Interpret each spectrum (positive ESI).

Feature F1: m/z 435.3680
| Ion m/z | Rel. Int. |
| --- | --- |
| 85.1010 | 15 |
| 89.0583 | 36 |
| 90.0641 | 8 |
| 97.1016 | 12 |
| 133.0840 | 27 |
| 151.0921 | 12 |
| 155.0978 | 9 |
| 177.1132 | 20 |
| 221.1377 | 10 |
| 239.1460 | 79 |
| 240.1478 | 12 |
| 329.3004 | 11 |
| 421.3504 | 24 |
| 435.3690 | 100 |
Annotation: By mass alone: 85.1010 C6H13+. RT 555 s.

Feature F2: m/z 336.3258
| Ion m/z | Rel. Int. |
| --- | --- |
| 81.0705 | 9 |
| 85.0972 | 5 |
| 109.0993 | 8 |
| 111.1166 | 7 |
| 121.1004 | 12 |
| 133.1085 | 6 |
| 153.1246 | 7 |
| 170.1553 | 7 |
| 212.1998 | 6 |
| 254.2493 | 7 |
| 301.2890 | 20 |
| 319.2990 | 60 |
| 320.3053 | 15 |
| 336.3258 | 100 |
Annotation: By mass alone: 121.1004 C9H13+, 111.1166 C8H15+. RT 563 s.

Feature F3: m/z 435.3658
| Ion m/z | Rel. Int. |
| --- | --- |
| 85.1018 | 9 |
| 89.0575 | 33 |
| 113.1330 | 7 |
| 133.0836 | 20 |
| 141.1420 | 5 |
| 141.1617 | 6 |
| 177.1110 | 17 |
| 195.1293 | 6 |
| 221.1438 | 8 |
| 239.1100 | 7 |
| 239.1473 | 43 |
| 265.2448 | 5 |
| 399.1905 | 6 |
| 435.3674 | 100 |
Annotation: Likely formula C24H50O6 ([M+H]+, ion C24H51O6+). RT 560 s.

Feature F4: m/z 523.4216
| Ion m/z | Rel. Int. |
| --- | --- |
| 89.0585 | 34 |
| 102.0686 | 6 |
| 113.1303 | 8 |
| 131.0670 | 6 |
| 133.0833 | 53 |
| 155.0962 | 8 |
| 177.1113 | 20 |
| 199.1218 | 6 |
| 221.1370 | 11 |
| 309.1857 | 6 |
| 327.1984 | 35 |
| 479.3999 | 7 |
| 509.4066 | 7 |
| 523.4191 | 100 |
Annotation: Ion formula probably C28H59O8+. A better scan would help confirm this. RT 557 s.

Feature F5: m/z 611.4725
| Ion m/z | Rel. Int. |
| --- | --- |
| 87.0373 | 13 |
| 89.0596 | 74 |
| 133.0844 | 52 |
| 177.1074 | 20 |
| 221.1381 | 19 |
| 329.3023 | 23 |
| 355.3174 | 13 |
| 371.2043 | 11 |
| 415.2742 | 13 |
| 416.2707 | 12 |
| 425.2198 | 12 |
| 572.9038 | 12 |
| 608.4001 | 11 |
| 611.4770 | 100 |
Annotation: By mass alone: 89.0596 C4H9O2+. RT 565 s.

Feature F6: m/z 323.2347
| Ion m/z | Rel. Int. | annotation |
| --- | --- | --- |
| 98.9832 | 100 | H4O4P+ |
| 142.0720 | 8 |  |
| 162.0910 | 8 |  |
| 172.0763 | 10 |  |
| 205.0989 | 5 |  |
| 211.0804 | 6 |  |
| 211.1138 | 13 |  |
| 304.0304 | 4 |  |
Annotation: [M+H]+ of C16H35O4P; best candidate, uncertain: Bis(2-ethylhexyl) phosphate, CCCCC(CC)COP(=O)(O)OCC(CC)CCCC. Estimated probability 0.52. RT 565 s.
Chance of each structure for C16H35O4P [M+H]+: Bis(2-ethylhexyl) phosphate, CCCCC(CC)COP(=O)(O)OCC(CC)CCCC (52%); dioctyl hydrogen phosphate, CCCCCCCCOP(=O)(O)OCCCCCCCC (5%); none of these (43%)

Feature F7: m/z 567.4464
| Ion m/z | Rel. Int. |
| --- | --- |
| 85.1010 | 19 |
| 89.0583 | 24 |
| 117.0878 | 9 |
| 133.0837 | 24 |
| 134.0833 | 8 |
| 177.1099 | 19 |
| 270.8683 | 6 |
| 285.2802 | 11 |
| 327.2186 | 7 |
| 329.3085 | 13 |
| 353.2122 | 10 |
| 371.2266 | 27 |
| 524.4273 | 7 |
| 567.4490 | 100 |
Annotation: By mass alone: 85.1010 C6H13+. RT 560 s.

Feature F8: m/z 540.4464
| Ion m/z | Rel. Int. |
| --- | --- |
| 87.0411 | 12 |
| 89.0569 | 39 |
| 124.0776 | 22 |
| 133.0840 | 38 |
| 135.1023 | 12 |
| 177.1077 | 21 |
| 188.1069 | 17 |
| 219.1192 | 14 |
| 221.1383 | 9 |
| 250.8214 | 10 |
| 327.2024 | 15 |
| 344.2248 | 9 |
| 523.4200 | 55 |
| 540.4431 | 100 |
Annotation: Ion formula probably C28H62NO8+. RT 565 s.

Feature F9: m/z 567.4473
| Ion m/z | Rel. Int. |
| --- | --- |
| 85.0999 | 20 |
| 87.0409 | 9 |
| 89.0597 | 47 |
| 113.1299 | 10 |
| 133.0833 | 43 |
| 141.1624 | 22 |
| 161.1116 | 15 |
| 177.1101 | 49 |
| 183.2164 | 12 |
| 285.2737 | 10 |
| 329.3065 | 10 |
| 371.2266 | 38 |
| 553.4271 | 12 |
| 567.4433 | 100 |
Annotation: Ion formula probably C30H63O9+. A better scan would help confirm this. RT 558 s.

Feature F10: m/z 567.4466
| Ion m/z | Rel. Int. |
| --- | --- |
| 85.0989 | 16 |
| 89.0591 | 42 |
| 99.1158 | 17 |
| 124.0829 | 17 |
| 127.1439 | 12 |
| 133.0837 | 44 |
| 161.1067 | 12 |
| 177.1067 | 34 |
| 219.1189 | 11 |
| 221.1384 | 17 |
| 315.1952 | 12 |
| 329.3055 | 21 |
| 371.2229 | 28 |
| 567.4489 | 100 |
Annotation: By mass alone: 161.1067 C10H13N2+, 99.1158 C7H15+, 89.0591 C4H9O2+. RT 559 s.

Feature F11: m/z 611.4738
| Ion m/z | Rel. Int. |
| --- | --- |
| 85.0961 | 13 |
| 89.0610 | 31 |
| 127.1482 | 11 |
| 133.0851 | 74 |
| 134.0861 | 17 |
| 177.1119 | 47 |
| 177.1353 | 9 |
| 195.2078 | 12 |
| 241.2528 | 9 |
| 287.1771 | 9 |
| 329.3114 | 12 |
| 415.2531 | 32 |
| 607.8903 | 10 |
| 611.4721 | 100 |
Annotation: Ion formula probably C32H67O10+. Another ion of the same compound would help confirm this. RT 562 s.

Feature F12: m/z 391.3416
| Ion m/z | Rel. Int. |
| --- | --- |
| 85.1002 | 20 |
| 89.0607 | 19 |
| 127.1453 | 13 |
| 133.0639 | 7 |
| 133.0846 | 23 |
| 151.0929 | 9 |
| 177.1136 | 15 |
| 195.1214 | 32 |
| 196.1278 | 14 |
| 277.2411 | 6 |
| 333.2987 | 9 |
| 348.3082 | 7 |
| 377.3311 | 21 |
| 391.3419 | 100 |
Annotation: By mass alone: 85.1002 C6H13+. RT 554 s.

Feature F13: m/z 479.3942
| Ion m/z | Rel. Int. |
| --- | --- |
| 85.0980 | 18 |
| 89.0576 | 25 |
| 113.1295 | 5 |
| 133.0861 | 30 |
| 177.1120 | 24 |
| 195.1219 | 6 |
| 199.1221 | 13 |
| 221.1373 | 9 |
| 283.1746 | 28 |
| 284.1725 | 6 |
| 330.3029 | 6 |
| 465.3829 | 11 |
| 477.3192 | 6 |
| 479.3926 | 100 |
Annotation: Ion formula probably C26H55O7+. RT 555 s.

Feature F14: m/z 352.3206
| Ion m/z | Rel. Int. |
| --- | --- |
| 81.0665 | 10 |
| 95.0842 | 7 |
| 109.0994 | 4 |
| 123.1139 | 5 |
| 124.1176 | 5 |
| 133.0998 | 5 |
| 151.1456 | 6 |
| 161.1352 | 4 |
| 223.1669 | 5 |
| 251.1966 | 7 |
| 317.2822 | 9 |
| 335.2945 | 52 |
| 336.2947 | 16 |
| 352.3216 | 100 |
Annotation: Precursor loses H2O + NH3 to 317.2822. By mass alone: 133.0998 C10H13+, 95.0842 C7H11+. RT 577 s.

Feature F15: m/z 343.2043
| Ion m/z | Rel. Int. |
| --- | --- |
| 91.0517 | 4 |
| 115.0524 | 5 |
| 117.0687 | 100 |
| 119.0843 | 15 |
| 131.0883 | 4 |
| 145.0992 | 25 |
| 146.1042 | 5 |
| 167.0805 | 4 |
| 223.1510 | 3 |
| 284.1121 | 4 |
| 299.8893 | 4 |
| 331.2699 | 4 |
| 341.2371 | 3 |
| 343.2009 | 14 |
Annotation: Formula candidates: C17H31N2O3S+ (46% of fragment height). By mass alone: 119.0843 C9H11+, 117.0687 C9H9+. RT 590 s.

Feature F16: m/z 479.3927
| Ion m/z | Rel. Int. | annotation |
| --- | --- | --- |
| 89.0579 | 33 |  |
| 90.0647 | 7 |  |
| 124.0773 | 8 |  |
| 133.0841 | 60 |  |
| 177.1099 | 46 |  |
| 187.1083 | 8 |  |
| 221.1352 | 10 |  |
| 283.1740 | 52 | C12H27O7+ |
| 289.1592 | 8 |  |
| 329.3002 | 12 |  |
| 421.3582 | 10 |  |
| 465.3755 | 38 | C25H53O7+ (loss of CH2) |
| 477.2966 | 9 |  |
| 479.3934 | 100 | precursor |
Annotation: Ion formula probably C26H55O7+. Estimated probability 0.58. RT 553 s.
Chance of each structure for C26H54O7 [M+H]+: 3,6,9,12,15,18-Hexaoxadotriacontan-1-ol, CCCCCCCCCCCCCCOCCOCCOCCOCCOCCOCCO (38%); none of these (62%)

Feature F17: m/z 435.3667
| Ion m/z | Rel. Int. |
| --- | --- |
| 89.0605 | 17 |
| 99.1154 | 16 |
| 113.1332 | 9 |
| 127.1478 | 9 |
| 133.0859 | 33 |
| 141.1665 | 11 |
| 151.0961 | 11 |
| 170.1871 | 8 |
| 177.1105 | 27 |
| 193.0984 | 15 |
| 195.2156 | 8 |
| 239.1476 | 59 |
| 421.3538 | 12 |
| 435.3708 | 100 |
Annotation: By mass alone: 127.1478 C9H19+, 99.1154 C7H15+. RT 558 s.

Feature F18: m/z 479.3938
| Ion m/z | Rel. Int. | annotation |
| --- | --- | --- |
| 89.0592 | 25 |  |
| 90.0642 | 7 |  |
| 99.1151 | 5 | C7H15+ |
| 113.1319 | 12 | C8H17+ |
| 125.0594 | 4 | C7H9O2+ |
| 127.1474 | 4 | C9H19+ |
| 133.0848 | 46 |  |
| 134.0969 | 7 |  |
| 141.1588 | 5 |  |
| 177.1098 | 16 |  |
| 283.1767 | 51 |  |
| 329.2970 | 6 |  |
| 465.3773 | 9 | C25H53O7+ (loss of CH2) |
| 479.3934 | 100 | precursor |
Annotation: Likely formula C26H54O7 ([M+H]+, ion C26H55O7+). Estimated probability 0.77. RT 557 s.
Chance of each structure for C26H54O7 [M+H]+: 3,6,9,12,15,18-Hexaoxadotriacontan-1-ol, CCCCCCCCCCCCCCOCCOCCOCCOCCOCCOCCO (38%); CCCCCCCCOCCOCCOCCOCCOCCOCCOCCCCCC (5%); CCCCCCCCCCOCCOCCOCCOCCOCCOCCCCCCO (4%); CCCCCCCOCCOCCOCCOCCOCCOCCOCCCCCCC (4%); none of these (49%)

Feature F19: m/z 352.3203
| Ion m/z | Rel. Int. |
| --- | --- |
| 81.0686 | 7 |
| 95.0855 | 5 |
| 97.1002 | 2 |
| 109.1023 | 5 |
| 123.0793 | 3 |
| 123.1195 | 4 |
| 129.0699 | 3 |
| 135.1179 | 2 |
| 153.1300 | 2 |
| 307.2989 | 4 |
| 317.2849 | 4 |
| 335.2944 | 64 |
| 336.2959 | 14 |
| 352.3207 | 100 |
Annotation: By mass alone: 95.0855 C7H11+, 81.0686 C6H9+. RT 578 s.

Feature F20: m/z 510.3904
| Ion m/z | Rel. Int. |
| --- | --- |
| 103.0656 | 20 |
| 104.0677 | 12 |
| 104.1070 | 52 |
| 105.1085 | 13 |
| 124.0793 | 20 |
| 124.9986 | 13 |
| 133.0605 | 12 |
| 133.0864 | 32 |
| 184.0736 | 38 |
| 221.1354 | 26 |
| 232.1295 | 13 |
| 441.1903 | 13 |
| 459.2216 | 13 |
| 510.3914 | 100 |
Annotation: No confident match or formula. RT 587 s.

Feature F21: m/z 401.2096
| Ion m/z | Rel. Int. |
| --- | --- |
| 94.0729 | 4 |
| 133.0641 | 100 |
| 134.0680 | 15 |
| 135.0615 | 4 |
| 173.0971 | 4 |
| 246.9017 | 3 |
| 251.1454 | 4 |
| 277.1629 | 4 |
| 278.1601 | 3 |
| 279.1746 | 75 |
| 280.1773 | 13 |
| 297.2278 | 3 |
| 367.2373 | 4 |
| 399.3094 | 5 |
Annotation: Formula candidates: C19H33N2O5S+ (63% of fragment height). RT 585 s.

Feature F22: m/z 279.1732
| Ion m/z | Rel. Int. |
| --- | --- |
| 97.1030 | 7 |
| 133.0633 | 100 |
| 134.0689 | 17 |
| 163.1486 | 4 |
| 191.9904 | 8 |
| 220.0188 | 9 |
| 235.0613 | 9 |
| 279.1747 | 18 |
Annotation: Formula candidates: C20H23O+ (37% of fragment height). RT 588 s.

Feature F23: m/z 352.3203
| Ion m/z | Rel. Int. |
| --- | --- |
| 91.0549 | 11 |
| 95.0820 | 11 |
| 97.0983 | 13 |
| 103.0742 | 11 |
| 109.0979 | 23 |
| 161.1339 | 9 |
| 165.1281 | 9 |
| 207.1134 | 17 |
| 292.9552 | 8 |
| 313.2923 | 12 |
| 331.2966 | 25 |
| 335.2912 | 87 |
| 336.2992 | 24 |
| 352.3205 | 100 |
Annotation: Ion formula C22H42NO2+; adduct and structure open. RT 576 s.

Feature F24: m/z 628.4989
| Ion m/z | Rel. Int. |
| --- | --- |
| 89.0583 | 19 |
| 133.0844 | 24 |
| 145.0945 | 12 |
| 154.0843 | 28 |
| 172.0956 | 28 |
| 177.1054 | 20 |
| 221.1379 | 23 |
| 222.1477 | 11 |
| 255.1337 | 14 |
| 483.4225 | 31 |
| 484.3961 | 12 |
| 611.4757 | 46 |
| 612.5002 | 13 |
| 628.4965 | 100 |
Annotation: Ion formula probably C32H70NO10+. RT 562 s.

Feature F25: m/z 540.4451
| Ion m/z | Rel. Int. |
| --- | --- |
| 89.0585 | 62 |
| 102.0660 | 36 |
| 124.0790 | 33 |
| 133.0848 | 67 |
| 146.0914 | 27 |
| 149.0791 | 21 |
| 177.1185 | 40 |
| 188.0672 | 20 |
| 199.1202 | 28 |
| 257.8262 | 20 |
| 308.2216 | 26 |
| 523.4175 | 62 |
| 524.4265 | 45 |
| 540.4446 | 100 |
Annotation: Ion formula probably C28H62NO8+. A better scan would help confirm this. RT 566 s.

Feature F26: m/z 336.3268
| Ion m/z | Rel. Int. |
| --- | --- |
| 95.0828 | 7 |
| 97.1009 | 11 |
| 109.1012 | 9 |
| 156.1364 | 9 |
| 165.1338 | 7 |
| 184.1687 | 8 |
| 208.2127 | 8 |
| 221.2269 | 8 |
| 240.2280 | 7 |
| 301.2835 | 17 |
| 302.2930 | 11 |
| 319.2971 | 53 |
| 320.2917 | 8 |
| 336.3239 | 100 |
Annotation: Ion formula C22H42NO+; adduct and structure open. A better scan would help confirm this. RT 564 s.

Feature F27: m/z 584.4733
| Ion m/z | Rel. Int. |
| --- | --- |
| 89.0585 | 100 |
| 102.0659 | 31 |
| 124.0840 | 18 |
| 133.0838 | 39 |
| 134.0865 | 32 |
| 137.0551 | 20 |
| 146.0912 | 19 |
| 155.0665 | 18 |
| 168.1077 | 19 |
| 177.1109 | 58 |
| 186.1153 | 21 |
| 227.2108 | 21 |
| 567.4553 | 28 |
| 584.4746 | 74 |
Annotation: By mass alone: 146.0912 C5H12N3O2+, 89.0585 C4H9O2+. RT 568 s.

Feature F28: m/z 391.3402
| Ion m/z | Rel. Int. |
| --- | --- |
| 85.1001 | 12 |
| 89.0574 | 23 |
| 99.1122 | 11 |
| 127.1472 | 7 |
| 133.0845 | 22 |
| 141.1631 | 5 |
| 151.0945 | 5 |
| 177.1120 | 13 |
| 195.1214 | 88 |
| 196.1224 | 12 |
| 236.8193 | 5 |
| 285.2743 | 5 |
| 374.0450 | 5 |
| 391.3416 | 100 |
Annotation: Formula candidates: C22H47O5+ (37% of fragment height). By mass alone: 141.1631 C10H21+, 127.1472 C9H19+, 85.1001 C6H13+. RT 556 s.

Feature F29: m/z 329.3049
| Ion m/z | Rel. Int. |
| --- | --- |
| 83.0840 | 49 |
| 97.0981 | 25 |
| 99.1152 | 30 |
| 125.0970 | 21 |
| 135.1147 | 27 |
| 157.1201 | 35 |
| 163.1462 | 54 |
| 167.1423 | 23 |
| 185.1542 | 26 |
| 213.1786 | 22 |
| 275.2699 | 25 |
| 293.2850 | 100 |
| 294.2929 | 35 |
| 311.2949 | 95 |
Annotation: Ion formula probably C20H41O3+. RT 579 s.

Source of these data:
Study organism: Sediment community
Acquired on: maXis
Material: sediment extract
Extract: methanol
Method: maXis
Project: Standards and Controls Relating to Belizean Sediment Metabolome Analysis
Tags: Sediment metabolome
Repository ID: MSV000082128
